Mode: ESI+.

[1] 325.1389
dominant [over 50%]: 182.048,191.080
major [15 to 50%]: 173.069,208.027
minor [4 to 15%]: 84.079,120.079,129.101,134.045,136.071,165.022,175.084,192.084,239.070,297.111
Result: Tentatively Quinoxalinedione + 2Methyl +, Cc1cc2[nH]c(=O)c(=O)n(CC(O)C(O)C(O)CO)c2cc1C (C15H20N2O6, [M+H]+). RT 165 s.
Chance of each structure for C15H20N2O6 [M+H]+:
Quinoxalinedione + 2Methyl +, Cc1cc2[nH]c(=O)c(=O)n(CC(O)C(O)C(O)CO)c2cc1C (0.62)
none of these (0.38)
Annotated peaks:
84.079 C5H10N+
120.079 C8H10N+
129.101 C6H13N2O+
173.069 C10H9N2O+
175.084 C10H11N2O+
191.080 C10H11N2O2+

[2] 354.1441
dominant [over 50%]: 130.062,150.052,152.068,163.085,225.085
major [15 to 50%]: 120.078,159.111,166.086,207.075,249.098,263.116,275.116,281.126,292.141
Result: Likely formula C19H19N3O4 ([M+H]+, ion C19H20N3O4+). RT 165 s.
Chance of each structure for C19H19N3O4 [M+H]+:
Cc1ncc(CO)c(C2NC(C(=O)O)Cc3c2[nH]c2ccccc32)c1O (0.46)
Cc1ncc(CO)c(C=NC(Cc2c[nH]c3ccccc23)C(=O)O)c1O (0.09)
O=C(O)C1=CC(=CC=NC(Cc2c[nH]c3ccccc23)C(=O)O)CCN1 (0.03)
none of these (0.42)
Annotated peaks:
120.078 C8H10N+
130.062 C9H8N+
150.052 C8H8NO2+
152.068 C8H10NO2+
163.085 C9H11N2O+
166.086 C9H12NO2+
207.075 C10H11N2O3+
225.085 C10H13N2O4+
249.098 C16H13N2O+
263.116 C17H15N2O+ (C2H5NO3 lost)
275.116 C18H15N2O+ (CH5NO3 lost)
281.126 C17H17N2O2+ (C2H3NO2 lost)
292.141 C18H18N3O+ (CH2O3 lost)

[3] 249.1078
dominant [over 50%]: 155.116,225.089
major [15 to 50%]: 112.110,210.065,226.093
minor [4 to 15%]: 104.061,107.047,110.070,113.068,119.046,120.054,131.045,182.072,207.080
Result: Composition C12H18NaO4+; not identified further. Another ion of the same compound would help confirm this. Much of the strong signal is not assigned to this ion. RT 166 s.

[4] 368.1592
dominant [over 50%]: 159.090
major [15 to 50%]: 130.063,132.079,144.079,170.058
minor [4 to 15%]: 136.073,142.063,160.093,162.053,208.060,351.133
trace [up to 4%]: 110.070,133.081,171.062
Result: [M+H]+ of C20H21N3O4; probably Tryptophyltyrosine, NC(Cc1c[nH]c2ccccc12)C(=O)NC(Cc1ccc(O)cc1)C(=O)O or a near isomer. Likely class: Carboxylic acids and derivatives. RT 167 s.
Chance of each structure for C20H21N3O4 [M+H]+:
Tryptophyltyrosine, NC(Cc1c[nH]c2ccccc12)C(=O)NC(Cc1ccc(O)cc1)C(=O)O (0.70)
YW dipeptide, NC(Cc1ccc(O)cc1)C(=O)NC(Cc1c[nH]c2ccccc12)C(=O)O (0.04)
none of these (0.26)
Annotated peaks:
130.063 C9H8N+
132.079 C9H10N+
136.073 C8H10NO+
142.063 C10H8N+
144.079 C10H10N+
159.090 C10H11N2+
162.053 C9H8NO2+
170.058 C11H8NO+
351.133 C20H19N2O4+ (NH3 lost)

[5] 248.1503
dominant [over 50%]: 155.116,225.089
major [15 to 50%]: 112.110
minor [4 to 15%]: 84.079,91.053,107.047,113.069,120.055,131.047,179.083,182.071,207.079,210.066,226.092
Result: By mass alone: 112.110 C7H14N+, 84.079 C5H10N+. RT 168 s.

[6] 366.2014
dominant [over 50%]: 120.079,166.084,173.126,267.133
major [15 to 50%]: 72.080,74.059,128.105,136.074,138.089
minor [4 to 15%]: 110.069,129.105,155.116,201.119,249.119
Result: Likely formula C18H27N3O5 ([M+H]+, ion C18H28N3O5+). RT 170 s.
Chance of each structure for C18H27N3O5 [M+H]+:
Val-Thr-Phe, CC(C)C(N)C(=O)NC(C(=O)NC(Cc1ccccc1)C(=O)O)C(C)O (0.11)
Thr-Val-Phe, CC(C)C(NC(=O)C(N)C(C)O)C(=O)NC(Cc1ccccc1)C(=O)O (0.07)
none of these (0.82)
Annotated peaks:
72.080 C4H10N+
74.059 C3H8NO+
110.069 C5H8N3+
120.079 C8H10N+
128.105 C7H14NO+
136.074 C8H10NO+
138.089 C8H12NO+
155.116 C8H15N2O+
166.084 C9H12NO2+
173.126 C8H17N2O2+
201.119 C9H17N2O3+
249.119 C13H17N2O3+
267.133 C13H19N2O4+ (C5H9NO lost)

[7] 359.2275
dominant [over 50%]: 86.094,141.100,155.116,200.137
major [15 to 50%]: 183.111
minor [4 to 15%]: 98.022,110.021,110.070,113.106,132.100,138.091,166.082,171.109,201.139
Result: Likely formula C16H30N4O5 ([M+H]+, ion C16H31N4O5+). Likely class: Polypeptides. RT 173 s.
Chance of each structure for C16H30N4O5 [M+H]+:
Asn-Leu-Leu, CC(C)CC(NC(=O)C(CC(C)C)NC(=O)C(N)CC(N)=O)C(=O)O (0.30)
none of these (0.70)
Annotated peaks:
86.094 C5H12N+
98.022 C4H4NO2+
110.070 C5H8N3+
113.106 C6H13N2+
132.100 C6H14NO2+
138.091 C8H12NO+
141.100 C7H13N2O+
155.116 C8H15N2O+
183.111 C9H15N2O2+
200.137 C9H18N3O2+

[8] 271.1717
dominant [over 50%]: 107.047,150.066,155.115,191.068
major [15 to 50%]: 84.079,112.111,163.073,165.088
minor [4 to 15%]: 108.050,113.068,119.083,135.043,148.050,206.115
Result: By mass alone: 112.111 C7H14N+, 84.079 C5H10N+. RT 173 s.

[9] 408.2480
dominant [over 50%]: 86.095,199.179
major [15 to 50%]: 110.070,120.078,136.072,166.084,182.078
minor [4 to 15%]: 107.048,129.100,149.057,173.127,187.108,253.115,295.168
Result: [M+H]+ of C21H33N3O5; a weak lead is Leu-Leu-Tyr, CC(C)CC(N)C(=O)NC(CC(C)C)C(=O)NC(Cc1ccc(O)cc1)C(=O)O or something close to it. RT 174 s.
Chance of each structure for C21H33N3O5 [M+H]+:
Ile-Ile-Tyr, CCC(C)C(N)C(=O)NC(C(=O)NC(Cc1ccc(O)cc1)C(=O)O)C(C)CC (0.21)
Leu-Ile-Tyr, CCC(C)C(NC(=O)C(N)CC(C)C)C(=O)NC(Cc1ccc(O)cc1)C(=O)O (0.12)
Leu-Leu-Tyr, CC(C)CC(N)C(=O)NC(CC(C)C)C(=O)NC(Cc1ccc(O)cc1)C(=O)O (0.12)
Ile-Leu-Tyr, CCC(C)C(N)C(=O)NC(CC(C)C)C(=O)NC(Cc1ccc(O)cc1)C(=O)O (0.10)
none of these (0.45)
Annotated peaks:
86.095 C5H12N+
107.048 C7H7O+
110.070 C5H8N3+
129.100 C6H13N2O+
166.084 C9H12NO2+
173.127 C8H17N2O2+
182.078 C9H12NO3+
199.179 C11H23N2O+
253.115 C12H17N2O4+
295.168 C20H23O2+

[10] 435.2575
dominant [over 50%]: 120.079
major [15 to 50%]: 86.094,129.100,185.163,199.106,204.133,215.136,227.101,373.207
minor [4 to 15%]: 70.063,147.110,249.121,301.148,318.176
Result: By mass alone: 147.110 C6H15N2O2+, 86.094 C5H12N+, 70.063 C4H8N+. Tentative formulas, best first: C22H35N4O5+ (92% of fragment height). RT 175 s.

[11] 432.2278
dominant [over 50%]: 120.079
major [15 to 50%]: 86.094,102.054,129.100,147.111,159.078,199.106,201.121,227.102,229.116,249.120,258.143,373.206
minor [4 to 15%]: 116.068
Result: By mass alone: 116.068 C5H10NO2+, 102.054 C4H8NO2+, 86.094 C5H12N+. RT 176 s.

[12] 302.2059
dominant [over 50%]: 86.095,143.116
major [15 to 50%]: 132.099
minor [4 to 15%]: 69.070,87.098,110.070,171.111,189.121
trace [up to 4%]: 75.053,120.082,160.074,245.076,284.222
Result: Likely formula C14H27N3O4 ([M+H]+, ion C14H28N3O4+). A better scan would help confirm this. RT 177 s.
Annotated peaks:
69.070 C5H9+
86.095 C5H12N+
110.070 C5H8N3+
132.099 C6H14NO2+
143.116 C7H15N2O+
171.111 C8H15N2O2+
189.121 C8H17N2O3+

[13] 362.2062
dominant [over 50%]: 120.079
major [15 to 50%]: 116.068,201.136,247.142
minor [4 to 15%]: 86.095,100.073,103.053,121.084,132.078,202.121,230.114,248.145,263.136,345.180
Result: [M+H]+ of C19H27N3O4; a weak lead is Val-Phe-Pro, CC(C)C(N)C(=O)NC(Cc1ccccc1)C(=O)N1CCCC1C(=O)O or something close to it. Likely class: Carboxylic acids and derivatives. RT 177 s.
Chance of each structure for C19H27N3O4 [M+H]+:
Val-Phe-Pro, CC(C)C(N)C(=O)NC(Cc1ccccc1)C(=O)N1CCCC1C(=O)O (0.07)
Phe-Val-Pro, CC(C)C(NC(=O)C(N)Cc1ccccc1)C(=O)N1CCCC1C(=O)O (0.05)
none of these (0.88)
Annotated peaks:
86.095 C5H12N+
100.073 C5H10NO+
103.053 C8H7+
116.068 C5H10NO2+
120.079 C8H10N+
132.078 C9H10N+
201.136 C13H17N2+
202.121 C13H16NO+
230.114 C14H16NO2+
247.142 C14H19N2O2+
263.136 C14H19N2O3+ (C5H9NO lost)

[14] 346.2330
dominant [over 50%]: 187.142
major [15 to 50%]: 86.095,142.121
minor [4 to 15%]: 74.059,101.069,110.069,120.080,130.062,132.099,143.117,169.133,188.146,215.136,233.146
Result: [M+H]+ of C16H31N3O5; a weak lead is Thr-Leu-Ile, CCC(C)C(NC(=O)C(CC(C)C)NC(=O)C(N)C(C)O)C(=O)O or something close to it. Likely class: Polypeptides. RT 179 s.
Chance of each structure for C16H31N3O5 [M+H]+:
Thr-Ile-Leu, CCC(C)C(NC(=O)C(N)C(C)O)C(=O)NC(CC(C)C)C(=O)O (0.10)
Thr-Ile-Ile, CCC(C)C(NC(=O)C(NC(=O)C(N)C(C)O)C(C)CC)C(=O)O (0.08)
Thr-Leu-Ile, CCC(C)C(NC(=O)C(CC(C)C)NC(=O)C(N)C(C)O)C(=O)O (0.05)
Thr-Leu-Leu, CC(C)CC(NC(=O)C(CC(C)C)NC(=O)C(N)C(C)O)C(=O)O (0.04)
none of these (0.73)
Annotated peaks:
74.059 C3H8NO+
86.095 C5H12N+
101.069 C4H9N2O+
110.069 C5H8N3+
120.080 C8H10N+
130.062 C9H8N+
132.099 C6H14NO2+
142.121 C8H16NO+
143.117 C7H15N2O+
169.133 C9H17N2O+
187.142 C9H19N2O2+
215.136 C10H19N2O3+
233.146 C10H21N2O4+

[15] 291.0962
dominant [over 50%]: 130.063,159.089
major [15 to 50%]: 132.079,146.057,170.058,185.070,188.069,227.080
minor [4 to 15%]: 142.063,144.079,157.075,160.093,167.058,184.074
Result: Tentatively Malonyltryptophan, O=C(O)CC(=O)NC(Cc1c[nH]c2ccccc12)C(=O)O (C14H14N2O5, [M+H]+). Likely class: Carboxylic acids and derivatives. RT 183 s.
Chance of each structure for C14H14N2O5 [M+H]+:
Malonyltryptophan, O=C(O)CC(=O)NC(Cc1c[nH]c2ccccc12)C(=O)O (0.66)
none of these (0.34)
Annotated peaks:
130.063 C9H8N+
132.079 C9H10N+
142.063 C10H8N+
144.079 C10H10N+
146.057 C9H8NO+
157.075 C10H9N2+
159.089 C10H11N2+
167.058 C11H7N2+
170.058 C11H8NO+
184.074 C12H10NO+
185.070 C11H9N2O+
188.069 C11H10NO2+
227.080 C13H11N2O2+ (CH2O2 + H2O lost)

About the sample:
Sample origin: Mus musculus
MS platform: maXis
Study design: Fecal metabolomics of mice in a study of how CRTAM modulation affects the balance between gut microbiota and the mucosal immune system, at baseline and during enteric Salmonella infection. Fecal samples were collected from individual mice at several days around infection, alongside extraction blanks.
Sex: female
Material: feces
Time: day 11
Extract: 50% methanol
Method: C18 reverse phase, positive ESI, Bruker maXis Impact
Health: unhealthy (Salmonella infected)
Treatment: Salmonella infection
Data set: SEED - Mouse Fecal Samples
Accession: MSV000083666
